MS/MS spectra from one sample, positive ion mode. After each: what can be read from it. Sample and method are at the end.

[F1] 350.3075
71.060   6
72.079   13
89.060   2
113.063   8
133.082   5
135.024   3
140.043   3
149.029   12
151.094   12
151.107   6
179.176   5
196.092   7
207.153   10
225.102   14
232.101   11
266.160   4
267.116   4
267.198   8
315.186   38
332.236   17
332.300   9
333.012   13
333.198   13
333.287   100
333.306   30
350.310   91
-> By mass alone: 71.060 C3H7N2+. Formula: undetermined. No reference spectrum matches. Retention time: 3.1 min.

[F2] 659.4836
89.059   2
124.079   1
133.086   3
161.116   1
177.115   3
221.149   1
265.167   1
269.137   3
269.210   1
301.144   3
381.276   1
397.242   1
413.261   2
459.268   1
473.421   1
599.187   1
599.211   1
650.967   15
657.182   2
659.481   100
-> By mass alone: 133.086 C6H13O3+, 89.059 C4H9O2+. Often a marker: 133.086 (polyethylene glycol unit); isomers are possible. Formula: undetermined. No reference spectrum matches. Retention time: 3.5 min.

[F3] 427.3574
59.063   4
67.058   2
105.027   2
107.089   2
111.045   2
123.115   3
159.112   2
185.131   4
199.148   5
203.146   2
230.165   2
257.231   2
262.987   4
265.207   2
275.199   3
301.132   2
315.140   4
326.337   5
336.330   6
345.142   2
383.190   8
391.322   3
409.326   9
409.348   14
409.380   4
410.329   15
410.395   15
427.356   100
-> Losses from the precursor: H2O to 409.348. Tentative composition C29H47O2+. Retention time: 4.3 min.

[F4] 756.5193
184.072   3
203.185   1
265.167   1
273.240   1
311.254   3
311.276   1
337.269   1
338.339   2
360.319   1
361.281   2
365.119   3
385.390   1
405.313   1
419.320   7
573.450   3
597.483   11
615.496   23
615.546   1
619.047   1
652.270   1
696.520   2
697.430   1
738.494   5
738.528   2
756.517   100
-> Tentative composition C41H75NO9P+. Retention time: 4.5 min.

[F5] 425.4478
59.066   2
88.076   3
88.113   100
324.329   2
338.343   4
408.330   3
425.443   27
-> By mass alone: 88.113 C5H14N+. Ranked ion formulas (unconfirmed): C27H57N2O+ (score 0.34, explains 69%). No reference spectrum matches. Retention time: 4.5 min.

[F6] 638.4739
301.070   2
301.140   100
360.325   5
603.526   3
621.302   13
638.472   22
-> Ranked ion formulas (unconfirmed): C33H69NO8P+ (score 0.18, explains 65%). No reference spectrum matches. Retention time: 4.5 min.

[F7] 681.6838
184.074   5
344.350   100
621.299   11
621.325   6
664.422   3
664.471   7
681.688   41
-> Ranked ion formulas (unconfirmed): C43H89N2O3+ (score 0.18, explains 38%). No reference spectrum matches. Retention time: 4.5 min.

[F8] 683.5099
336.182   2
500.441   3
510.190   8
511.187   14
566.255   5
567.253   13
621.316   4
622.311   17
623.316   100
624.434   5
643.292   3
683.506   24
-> Tentative composition C36H73N2NaO6P+. Some main peaks are unassigned, so the spectrum may be mixed. Retention time: 4.7 min.

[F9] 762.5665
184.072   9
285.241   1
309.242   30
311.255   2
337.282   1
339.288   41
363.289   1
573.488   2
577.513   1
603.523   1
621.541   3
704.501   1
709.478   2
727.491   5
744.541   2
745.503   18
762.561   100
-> Tentative composition C41H81NO9P+. Retention time: 4.9 min.

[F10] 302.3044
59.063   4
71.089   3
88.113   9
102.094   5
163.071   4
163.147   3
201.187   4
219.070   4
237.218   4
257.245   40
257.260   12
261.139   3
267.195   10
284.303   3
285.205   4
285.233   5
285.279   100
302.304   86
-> Losses from the precursor: NH3 to 285.279, C2H7N to 257.245. Formula: undetermined. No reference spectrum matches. Retention time: 5.1 min.

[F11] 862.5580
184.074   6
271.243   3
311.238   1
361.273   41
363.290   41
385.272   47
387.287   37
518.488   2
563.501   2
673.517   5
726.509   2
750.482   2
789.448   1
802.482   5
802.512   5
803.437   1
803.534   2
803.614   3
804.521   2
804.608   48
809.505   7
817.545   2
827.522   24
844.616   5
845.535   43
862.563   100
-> Losses from the precursor: H2O + NH3 to 827.522. Tentative composition C48H81NO10P+. Retention time: 5.3 min.

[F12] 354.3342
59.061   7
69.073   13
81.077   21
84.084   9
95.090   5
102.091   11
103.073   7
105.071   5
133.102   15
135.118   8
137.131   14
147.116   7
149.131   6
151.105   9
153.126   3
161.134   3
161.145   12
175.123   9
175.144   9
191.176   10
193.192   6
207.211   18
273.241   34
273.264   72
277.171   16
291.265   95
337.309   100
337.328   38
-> By mass alone: 133.102 C10H13+, 59.061 C2H7N2+. Formula: undetermined. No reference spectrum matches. Retention time: 5.6 min.

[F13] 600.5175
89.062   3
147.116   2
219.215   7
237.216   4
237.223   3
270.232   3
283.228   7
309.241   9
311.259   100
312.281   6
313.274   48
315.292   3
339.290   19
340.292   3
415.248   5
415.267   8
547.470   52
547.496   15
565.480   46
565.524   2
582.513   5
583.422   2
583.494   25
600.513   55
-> Losses from the precursor: H2O + NH3 to 565.480. Ranked ion formulas (unconfirmed): C35H70NO6+ (score 0.82, explains 80%). Top candidate: [M+NH4]+ of C35H66O6. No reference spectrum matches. Retention time: 5.6 min.

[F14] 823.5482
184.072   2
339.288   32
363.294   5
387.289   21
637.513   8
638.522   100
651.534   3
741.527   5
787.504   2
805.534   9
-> Ion formula C46H80O10P+; adduct and structure open. Retention time: 5.6 min.

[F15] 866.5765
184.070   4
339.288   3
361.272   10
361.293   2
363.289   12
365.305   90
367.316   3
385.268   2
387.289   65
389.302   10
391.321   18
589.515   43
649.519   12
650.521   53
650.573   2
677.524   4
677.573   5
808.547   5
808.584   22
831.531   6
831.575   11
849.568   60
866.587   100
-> Tentative composition C44H85NO13P+. Retention time: 5.7 min.

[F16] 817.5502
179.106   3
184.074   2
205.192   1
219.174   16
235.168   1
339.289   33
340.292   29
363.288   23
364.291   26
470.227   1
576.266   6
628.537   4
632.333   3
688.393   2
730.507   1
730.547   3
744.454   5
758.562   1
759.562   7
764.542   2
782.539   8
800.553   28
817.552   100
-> Tentative composition C48H73N4O7+. A better scan would help confirm this. Retention time: 5.7 min.
Possible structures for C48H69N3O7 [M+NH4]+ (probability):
- CC(C)(C)c1cc(Cn2c(=O)n(Cc3cc(C(C)(C)C)c(O)c(C(C)(C)C)c3)c(=O)n(Cc3cc(C(C)(C)C)c(O)c(C(C)(C)CO)c3)c2=O)cc(C(C)(C)C)c1O (in silico) (0.06)
- CC(C)(C)c1cc(Cn2c(=O)n(Cc3cc(C(C)(C)C)c(O)c(C(C)(C)C)c3)c(=O)n(Cc3cc(C(C)(C)C)c(O)c(C(C)(C)C)c3O)c2=O)cc(C(C)(C)C)c1O (in silico) (0.05)
- none of these (0.89)

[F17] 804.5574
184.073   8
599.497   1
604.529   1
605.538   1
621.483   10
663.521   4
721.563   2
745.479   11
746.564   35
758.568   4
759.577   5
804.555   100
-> Tentatively the lipid PC 38:7 (C46H78NO8P, [M+H]+). A better scan would help confirm this. Retention time: 6.2 min.

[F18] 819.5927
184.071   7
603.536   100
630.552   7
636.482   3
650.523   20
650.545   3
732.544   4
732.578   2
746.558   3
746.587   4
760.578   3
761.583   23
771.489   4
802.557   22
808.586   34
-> Tentative composition C43H84N2O10P+. Retention time: 6.3 min.
Possible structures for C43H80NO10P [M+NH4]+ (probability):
- CCCCCCCCC=CCCCCCCCC(=O)OCC(COP(=O)(O)OCC(N)C(=O)OC)OC(=O)CCCCCCCC=CCCCCCCCC (0.46)
- none of these (0.54)

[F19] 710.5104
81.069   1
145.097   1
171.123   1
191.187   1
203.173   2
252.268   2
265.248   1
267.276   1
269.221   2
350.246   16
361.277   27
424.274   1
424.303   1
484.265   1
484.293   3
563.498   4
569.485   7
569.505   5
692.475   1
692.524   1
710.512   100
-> Tentative composition C40H73NO7P+. Retention time: 6.4 min.

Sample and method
Organism or sample type: Homo sapiens
Material: cultured hepatoma cells
Genotype: non-targeting shRNA control
Method: positive mode QTOF lipidomics
Strain: HuH-7 Lok
Treatment: oleic acid 200 uM
Time: 24 h
Medium: delipidated serum DMEM
Data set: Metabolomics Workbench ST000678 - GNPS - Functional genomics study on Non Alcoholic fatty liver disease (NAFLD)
